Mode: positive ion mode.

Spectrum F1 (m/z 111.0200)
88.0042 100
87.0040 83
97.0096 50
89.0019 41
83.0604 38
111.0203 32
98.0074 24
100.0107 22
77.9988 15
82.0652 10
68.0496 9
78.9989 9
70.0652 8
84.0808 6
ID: Not annotated. It comes off at 431 s.

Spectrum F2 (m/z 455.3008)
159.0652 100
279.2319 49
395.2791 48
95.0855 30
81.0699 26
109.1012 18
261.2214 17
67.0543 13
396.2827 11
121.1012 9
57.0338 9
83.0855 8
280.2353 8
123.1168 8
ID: Ion formula probably C25H43O7+. It comes off at 428 s.
Peaks: 395.2791 C23H39O5+ loss of C2H4O2 | 279.2319 C18H31O2+ loss of C7H12O5 | 261.2214 C18H29O+ loss of C7H14O6 | 159.0652 C7H11O4+ | 123.1168 C9H15+ | 121.1012 C9H13+ | 109.1012 C8H13+ | 95.0855 C7H11+ | 83.0855 C6H11+ | 81.0699 C6H9+ | 67.0543 C5H7+ | 57.0338 C3H5O+

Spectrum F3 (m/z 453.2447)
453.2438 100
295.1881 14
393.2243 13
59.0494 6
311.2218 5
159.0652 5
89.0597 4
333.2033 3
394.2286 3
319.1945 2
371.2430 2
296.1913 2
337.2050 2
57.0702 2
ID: Neutral losses: C2H4O2 to 393.2243. Small ions: 89.0597 C4H9O2+, 59.0494 C3H7O+, 57.0702 C4H9+. Often a marker: 89.0597 (polyethylene glycol unit); isomers are possible. It comes off at 426 s.

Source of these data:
Species: Baboon
Mass spectrometer: Q Exactive
Preparation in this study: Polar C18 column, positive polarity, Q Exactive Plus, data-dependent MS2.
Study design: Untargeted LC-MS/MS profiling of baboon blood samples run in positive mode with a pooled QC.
Sample: material: blood; method: Polar C18, positive polarity, Q Exactive Plus, ddMS2
Project: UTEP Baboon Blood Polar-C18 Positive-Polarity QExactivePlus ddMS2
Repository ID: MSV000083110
